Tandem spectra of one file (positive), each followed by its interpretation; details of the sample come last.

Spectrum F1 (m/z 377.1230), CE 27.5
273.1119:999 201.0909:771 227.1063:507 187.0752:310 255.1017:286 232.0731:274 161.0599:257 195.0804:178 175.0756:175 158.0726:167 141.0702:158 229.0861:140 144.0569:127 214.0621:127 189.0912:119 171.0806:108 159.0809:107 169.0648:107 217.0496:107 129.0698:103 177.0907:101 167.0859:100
C19H21O8+; most likely C19H20O8 as [M+H]+. No structure assigned.
Assigned peaks: 273.1119 = C16H17O4+ | 255.1017 = C16H15O3+ | 232.0731 = C13H12O4+• | 229.0861 = C14H13O3+ | 227.1063 = C15H15O2+ | 217.0496 = C12H9O4+ | 214.0621 = C13H10O3+• | 201.0909 = C13H13O2+ | 195.0804 = C14H11O+ | 189.0912 = C12H13O2+ | 187.0752 = C12H11O2+ | 177.0907 = C11H13O2+ | 175.0756 = C11H11O2+ | 171.0806 = C12H11O+ | 169.0648 = C12H9O+ | 167.0859 = C13H11+ | 161.0599 = C10H9O2+ | 159.0809 = C11H11O+ | 158.0726 = C11H10O+• | 144.0569 = C10H8O+• | 141.0702 = C11H9+ | 129.0698 = C10H9+

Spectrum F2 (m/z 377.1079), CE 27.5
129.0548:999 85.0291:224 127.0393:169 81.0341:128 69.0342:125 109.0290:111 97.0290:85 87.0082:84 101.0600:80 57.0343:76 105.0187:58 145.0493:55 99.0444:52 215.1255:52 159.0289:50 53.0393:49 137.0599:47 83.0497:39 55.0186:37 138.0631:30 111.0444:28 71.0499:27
Tentatively Furaneol 4-(6-malonylglucoside), CC1=C(OC2OC(COC(=O)CC(=O)O)C(O)C(O)C2O)C(=O)C(C)O1 or a related isomer (C15H20O11, [M+H]+).
Assigned peaks: 159.0289 = C6H7O5+ | 145.0493 = C6H9O4+ | 137.0599 = C8H9O2+ | 129.0548 = C6H9O3+ | 127.0393 = C6H7O3+ | 109.0290 = C6H5O2+ | 105.0187 = C3H5O4+ | 101.0600 = C5H9O2+ | 99.0444 = C5H7O2+ | 97.0290 = C5H5O2+ | 87.0082 = C3H3O3+ | 85.0291 = C4H5O2+ | 81.0341 = C5H5O+ | 69.0342 = C4H5O+ | 57.0343 = C3H5O+ | 53.0393 = C4H5+
Structure candidates for C15H20O11 [M+H]+, most likely first: Furaneol 4-(6-malonylglucoside), CC1=C(OC2OC(COC(=O)CC(=O)O)C(O)C(O)C2O)C(=O)C(C)O1: 51% | CC1=C(OC2OC(COC(=O)CC(=O)O)C(O)C(O)C2O)OC(C)C1=O: 5% | not listed: 44%

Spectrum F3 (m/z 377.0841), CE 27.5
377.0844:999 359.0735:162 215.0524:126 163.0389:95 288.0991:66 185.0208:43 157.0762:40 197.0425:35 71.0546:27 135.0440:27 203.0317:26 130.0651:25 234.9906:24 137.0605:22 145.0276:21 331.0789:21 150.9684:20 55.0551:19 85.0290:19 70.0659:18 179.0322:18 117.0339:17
Losses from the precursor: H2O to 359.0735, CH2O2 to 331.0789. Low-mass fragments fit 157.0762 C10H9N2+, 137.0605 C8H9O2+, 130.0651 C9H8N+, 85.0290 C4H5O2+. Possible markers: 130.0651 (indole methylene). Formula: undetermined. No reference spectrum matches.

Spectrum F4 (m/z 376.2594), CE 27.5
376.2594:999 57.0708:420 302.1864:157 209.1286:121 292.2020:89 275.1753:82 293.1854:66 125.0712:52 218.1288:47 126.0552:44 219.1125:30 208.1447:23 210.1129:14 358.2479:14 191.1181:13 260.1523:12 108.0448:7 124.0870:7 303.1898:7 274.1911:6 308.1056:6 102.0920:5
[M+H]+ of C21H33N3O3, probably CC(C)(C)C(=O)Nc1cc(NC(=O)C(C)(C)C)cc(NC(=O)C(C)(C)C)c1. Likely class: Benzene and substituted derivatives.
Assigned peaks: 376.2594 = C21H34N3O3+ (precursor) | 302.1864 = C17H24N3O2+ (C4H10O lost) | 292.2020 = C16H26N3O2+ (piece *Nc1cc(NC(=O)C(C)(C)C)cc(NC(=O)C(C)(C)C)c1) | 275.1753 = C16H23N2O2+ (piece *c1cc(NC(=O)C(C)(C)C)cc(NC(=O)C(C)(C)C)c1) | 219.1125 = C12H15N2O2+ | 218.1288 = C12H16N3O+ | 209.1286 = C11H17N2O2+ | 208.1447 = C11H18N3O+ | 126.0552 = C6H8NO2+ | 125.0712 = C6H9N2O+ | 57.0708 = C4H9+ (piece *C(C)(C)C)
Structure candidates for C21H33N3O3 [M+H]+, most likely first: CC(C)(C)C(=O)Nc1cc(NC(=O)C(C)(C)C)cc(NC(=O)C(C)(C)C)c1: 75% | not listed: 25%

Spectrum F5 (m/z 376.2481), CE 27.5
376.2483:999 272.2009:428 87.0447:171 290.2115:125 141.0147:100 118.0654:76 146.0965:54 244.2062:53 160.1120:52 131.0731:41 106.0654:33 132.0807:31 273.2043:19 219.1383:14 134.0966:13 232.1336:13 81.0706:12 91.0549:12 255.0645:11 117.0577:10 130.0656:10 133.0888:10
Losses from the precursor: C5H8O4 to 244.2062. Ranked ion formulas (unconfirmed): C22H34NO4+, score 0.85. If C22H34NO4+: assigned ions: 290.2115 C18H28NO2+, 272.2009 C18H26NO+, 244.2062 C17H26N+, 160.1120 C11H14N+, 146.0965 C10H12N+, 132.0807 C9H10N+, 118.0654 C8H8N+, 106.0654 C7H8N+, 87.0447 C4H7O2+. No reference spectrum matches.

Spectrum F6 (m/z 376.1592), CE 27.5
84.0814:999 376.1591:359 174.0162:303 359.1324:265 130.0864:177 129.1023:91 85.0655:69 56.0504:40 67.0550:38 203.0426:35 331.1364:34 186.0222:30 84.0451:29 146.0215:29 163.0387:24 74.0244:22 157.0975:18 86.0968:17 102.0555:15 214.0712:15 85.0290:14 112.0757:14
Losses from the precursor: NH3 to 359.1324. Ranked ion formulas (unconfirmed): C15H23N5NaO5+, score 0.51. Top candidate: [M+Na]+ of C15H23N5O5. If C15H23N5NaO5+: peaks explained: 359.1324 C15H20N4NaO5+, 174.0162 C7H5NNaO3+, 130.0864 C6H12NO2+, 129.1023 C6H13N2O+, 85.0655 C5H9O+, 84.0814 C5H10N+, 56.0504 C3H6N+. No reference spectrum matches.

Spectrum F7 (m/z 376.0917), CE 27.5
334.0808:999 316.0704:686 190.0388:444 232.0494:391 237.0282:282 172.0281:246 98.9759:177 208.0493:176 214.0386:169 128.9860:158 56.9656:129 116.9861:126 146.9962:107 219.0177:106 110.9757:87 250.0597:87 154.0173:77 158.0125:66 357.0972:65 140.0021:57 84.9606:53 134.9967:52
Losses from the precursor: C2H2O to 334.0808, C2H4O2 to 316.0704, C6H10O5 to 214.0386. Formula: undetermined. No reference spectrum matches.

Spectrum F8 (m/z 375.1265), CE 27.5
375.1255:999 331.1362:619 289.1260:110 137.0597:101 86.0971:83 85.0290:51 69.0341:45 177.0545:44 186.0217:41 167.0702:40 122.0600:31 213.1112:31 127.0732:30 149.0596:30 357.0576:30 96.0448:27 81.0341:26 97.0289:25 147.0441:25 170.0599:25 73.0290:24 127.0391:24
Losses from the precursor: CO2 to 331.1362, C3H2O3 to 289.1260. Low-mass fragments fit 122.0600 C7H8NO+, 86.0971 C5H12N+, 85.0290 C4H5O2+. Formula: undetermined. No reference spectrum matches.

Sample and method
Species named by the depositors: Artocarpus heterophyllus
Acquired on: Q Exactive
Title: Reference metabolome of Artocarpus heterophyllus, several tissues, redundant spectra removed
